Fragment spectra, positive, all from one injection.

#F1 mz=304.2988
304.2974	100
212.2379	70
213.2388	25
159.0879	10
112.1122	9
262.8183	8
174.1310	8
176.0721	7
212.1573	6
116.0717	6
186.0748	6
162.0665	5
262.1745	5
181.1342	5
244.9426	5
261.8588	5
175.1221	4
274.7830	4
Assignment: Fragments with one fitting formula: 112.1122 C7H14N+. RT = 776 s Energy setting: 15.

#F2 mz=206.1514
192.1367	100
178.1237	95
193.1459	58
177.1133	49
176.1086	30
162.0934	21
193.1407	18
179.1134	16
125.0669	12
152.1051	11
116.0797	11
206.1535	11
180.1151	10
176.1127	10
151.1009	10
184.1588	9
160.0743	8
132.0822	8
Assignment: Reads as multiply charged ion. Another ion of the same compound would help confirm this. RT = 793 s Energy setting: 15.

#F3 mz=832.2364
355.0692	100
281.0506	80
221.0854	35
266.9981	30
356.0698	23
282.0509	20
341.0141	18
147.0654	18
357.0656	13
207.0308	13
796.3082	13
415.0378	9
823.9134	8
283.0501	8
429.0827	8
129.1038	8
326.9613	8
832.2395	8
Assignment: Fragments with one fitting formula: 147.0654 C6H11O4+. The spectrum may be mixed. RT = 796 s Energy setting: 15.

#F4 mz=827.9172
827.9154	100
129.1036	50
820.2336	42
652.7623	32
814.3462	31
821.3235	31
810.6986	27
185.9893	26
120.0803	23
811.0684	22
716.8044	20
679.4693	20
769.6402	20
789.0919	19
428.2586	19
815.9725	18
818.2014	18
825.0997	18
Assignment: Reads as multiply charged ion. Another ion of the same compound would help confirm this. The spectrum may be mixed. RT = 805 s Energy setting: 15.

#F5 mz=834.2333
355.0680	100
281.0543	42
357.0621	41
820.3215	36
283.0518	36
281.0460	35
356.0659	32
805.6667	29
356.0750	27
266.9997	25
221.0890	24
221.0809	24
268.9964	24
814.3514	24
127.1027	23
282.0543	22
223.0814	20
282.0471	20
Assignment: No confident match or formula. The spectrum may be mixed. RT = 810 s Energy setting: 15.

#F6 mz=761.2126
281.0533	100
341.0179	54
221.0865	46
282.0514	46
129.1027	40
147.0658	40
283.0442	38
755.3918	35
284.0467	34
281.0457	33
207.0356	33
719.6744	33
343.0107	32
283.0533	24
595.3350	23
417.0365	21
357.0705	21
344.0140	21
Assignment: Fragments with one fitting formula: 129.1027 C6H13N2O+. The spectrum may be mixed. RT = 819 s Energy setting: 15.

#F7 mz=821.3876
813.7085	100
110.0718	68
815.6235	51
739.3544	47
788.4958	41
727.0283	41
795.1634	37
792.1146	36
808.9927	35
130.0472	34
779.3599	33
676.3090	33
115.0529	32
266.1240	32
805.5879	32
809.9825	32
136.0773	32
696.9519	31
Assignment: Fragments with one fitting formula: 110.0718 C5H8N3+. The spectrum may be mixed. RT = 820 s Energy setting: 15.

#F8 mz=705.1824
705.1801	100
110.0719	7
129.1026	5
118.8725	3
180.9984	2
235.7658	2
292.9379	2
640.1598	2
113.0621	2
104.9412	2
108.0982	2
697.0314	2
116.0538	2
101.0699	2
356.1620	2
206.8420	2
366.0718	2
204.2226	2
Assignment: Fragments with one fitting formula: 129.1026 C6H13N2O+. The spectrum may be mixed. RT = 830 s Energy setting: 15.

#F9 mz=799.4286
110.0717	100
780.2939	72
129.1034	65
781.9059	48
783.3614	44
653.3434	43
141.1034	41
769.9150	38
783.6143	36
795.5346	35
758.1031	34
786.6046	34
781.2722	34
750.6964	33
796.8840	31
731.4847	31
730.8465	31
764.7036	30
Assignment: Fragments with one fitting formula: 110.0717 C5H8N3+. The spectrum may be mixed. RT = 836 s Energy setting: 15.

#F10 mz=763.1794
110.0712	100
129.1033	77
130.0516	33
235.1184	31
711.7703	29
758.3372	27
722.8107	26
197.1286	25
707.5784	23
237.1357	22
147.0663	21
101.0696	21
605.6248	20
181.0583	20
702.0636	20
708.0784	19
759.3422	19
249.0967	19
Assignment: Fragments with one fitting formula: 147.0663 C7H7N4+, 110.0712 C5H8N3+. The spectrum may be mixed. RT = 836 s Energy setting: 15.

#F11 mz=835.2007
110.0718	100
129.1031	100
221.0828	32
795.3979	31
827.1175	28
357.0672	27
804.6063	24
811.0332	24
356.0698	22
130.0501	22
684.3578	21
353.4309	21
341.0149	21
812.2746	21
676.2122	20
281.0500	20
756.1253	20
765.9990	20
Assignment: Fragments with one fitting formula: 130.0501 C5H8NO3+, 110.0718 C5H8N3+. The spectrum may be mixed. RT = 840 s Energy setting: 15.

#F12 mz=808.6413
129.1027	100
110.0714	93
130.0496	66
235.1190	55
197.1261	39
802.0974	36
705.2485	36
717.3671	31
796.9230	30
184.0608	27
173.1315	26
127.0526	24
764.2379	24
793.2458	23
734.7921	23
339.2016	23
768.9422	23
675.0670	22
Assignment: Fragments with one fitting formula: 130.0496 C5H8NO3+, 129.1027 C6H13N2O+, 110.0714 C5H8N3+. The spectrum may be mixed. RT = 841 s Energy setting: 15.

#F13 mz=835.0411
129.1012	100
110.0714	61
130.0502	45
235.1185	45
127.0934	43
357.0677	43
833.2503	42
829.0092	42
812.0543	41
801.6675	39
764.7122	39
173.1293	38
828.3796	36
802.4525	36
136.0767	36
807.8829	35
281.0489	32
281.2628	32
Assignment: Fragments with one fitting formula: 130.0502 C5H8NO3+, 110.0714 C5H8N3+. The spectrum may be mixed. RT = 843 s Energy setting: 15.

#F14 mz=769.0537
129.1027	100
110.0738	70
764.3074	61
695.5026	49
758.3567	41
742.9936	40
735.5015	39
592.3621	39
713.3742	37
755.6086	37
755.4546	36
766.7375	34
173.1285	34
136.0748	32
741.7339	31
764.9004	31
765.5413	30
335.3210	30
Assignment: Fragments with one fitting formula: 173.1285 C8H17N2O2+, 129.1027 C6H13N2O+. The spectrum may be mixed. RT = 856 s Energy setting: 15.

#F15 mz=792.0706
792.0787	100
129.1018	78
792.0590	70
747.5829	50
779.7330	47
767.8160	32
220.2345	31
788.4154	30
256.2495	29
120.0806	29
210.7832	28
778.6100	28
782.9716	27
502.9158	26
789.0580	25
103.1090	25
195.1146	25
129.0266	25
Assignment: Fragments with one fitting formula: 129.1018 C6H13N2O+, 120.0806 C8H10N+. The spectrum may be mixed. RT = 864 s Energy setting: 15.

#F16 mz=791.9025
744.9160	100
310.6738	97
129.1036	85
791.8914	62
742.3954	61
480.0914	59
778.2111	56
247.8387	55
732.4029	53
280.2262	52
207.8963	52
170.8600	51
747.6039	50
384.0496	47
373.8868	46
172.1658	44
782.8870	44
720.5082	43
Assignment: Reads as multiply charged ion. Another ion of the same compound would help confirm this. The spectrum may be mixed. RT = 872 s Energy setting: 15.

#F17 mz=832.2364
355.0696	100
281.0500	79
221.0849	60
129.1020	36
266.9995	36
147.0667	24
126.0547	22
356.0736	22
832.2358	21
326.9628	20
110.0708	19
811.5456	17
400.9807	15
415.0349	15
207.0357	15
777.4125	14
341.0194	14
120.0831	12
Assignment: Fragments with one fitting formula: 147.0667 C7H7N4+, 129.1020 C6H13N2O+, 126.0547 C6H8NO2+, 110.0708 C5H8N3+. The spectrum may be mixed. RT = 879 s Energy setting: 15.

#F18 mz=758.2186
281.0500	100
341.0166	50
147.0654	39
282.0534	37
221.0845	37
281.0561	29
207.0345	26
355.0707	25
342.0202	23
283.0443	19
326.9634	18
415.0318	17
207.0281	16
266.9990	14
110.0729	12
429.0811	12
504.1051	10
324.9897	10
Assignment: Fragments with one fitting formula: 147.0654 C6H11O4+. The spectrum may be mixed. RT = 880 s Energy setting: 15.

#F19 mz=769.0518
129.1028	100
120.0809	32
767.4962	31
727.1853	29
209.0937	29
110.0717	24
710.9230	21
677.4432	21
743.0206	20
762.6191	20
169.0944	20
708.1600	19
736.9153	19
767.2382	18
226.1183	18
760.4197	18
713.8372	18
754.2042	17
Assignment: Fragments with one fitting formula: 129.1028 C6H13N2O+, 120.0809 C8H10N+, 110.0717 C5H8N3+. The spectrum may be mixed. RT = 881 s Energy setting: 15.

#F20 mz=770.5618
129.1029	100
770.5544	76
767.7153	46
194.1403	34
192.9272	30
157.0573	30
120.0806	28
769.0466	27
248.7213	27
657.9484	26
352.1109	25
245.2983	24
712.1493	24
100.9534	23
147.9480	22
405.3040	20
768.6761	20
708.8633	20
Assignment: Reads as multiply charged ion. Another ion of the same compound would help confirm this. The spectrum may be mixed. RT = 885 s Energy setting: 15.

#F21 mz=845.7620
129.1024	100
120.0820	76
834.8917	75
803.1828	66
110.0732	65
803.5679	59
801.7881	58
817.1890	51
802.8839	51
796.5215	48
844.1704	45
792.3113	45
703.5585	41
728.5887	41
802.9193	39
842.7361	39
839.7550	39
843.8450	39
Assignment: Reads as multiply charged ion. Another ion of the same compound would help confirm this. The spectrum may be mixed. RT = 886 s Energy setting: 15.

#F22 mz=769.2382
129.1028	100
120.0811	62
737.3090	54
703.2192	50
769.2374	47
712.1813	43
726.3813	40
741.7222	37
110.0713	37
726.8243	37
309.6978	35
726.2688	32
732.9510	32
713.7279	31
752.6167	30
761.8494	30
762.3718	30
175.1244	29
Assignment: Fragments with one fitting formula: 120.0811 C8H10N+, 110.0713 C5H8N3+. The spectrum may be mixed. RT = 903 s Energy setting: 15.

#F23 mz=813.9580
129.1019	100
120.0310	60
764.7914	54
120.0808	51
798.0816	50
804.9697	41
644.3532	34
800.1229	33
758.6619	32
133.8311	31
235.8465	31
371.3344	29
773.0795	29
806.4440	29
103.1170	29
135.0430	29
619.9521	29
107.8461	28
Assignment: Fragments with one fitting formula: 129.1019 C6H13N2O+, 120.0808 C8H10N+. The spectrum may be mixed. RT = 906 s Energy setting: 15.

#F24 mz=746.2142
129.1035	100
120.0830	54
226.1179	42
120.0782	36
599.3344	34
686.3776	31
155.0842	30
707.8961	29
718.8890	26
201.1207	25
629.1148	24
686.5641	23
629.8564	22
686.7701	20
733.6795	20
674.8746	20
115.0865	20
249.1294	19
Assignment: Reads as multiply charged ion. Another ion of the same compound would help confirm this. The spectrum may be mixed. RT = 908 s Energy setting: 15.

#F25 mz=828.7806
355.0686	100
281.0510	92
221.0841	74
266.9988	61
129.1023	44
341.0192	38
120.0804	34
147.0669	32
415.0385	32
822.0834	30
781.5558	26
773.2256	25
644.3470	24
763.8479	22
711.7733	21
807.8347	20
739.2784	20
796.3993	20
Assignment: Fragments with one fitting formula: 147.0669 C7H7N4+, 129.1023 C6H13N2O+, 120.0804 C8H10N+. The spectrum may be mixed. RT = 909 s Energy setting: 15.

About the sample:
Acquired on: Waters SYNAPT G2-S
